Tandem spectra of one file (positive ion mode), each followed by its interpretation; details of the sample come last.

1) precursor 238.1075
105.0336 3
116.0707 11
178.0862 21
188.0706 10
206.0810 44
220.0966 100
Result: Small ions: 116.0707 C5H10NO2+. No formula scored well. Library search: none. Retention 6.9 min.

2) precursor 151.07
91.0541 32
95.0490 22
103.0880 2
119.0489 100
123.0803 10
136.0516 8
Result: No formula scored well. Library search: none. Retention 5.2 min.

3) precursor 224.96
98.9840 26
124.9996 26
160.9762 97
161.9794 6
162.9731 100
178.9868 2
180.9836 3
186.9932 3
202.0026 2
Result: Reads as inorganic or metal-containing ion. Retention 5.0 min.

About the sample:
Source given for the study: Bacteria
MS platform: LTQ Orbitrap
Medium: ISP-2 broth with sea salt
Method: LTQ Orbitrap positive mode
Material: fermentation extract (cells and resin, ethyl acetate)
Strain: isolate KP022
Title: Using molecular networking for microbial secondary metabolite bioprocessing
Keywords: Actinomycetes, Bacillus
MassIVE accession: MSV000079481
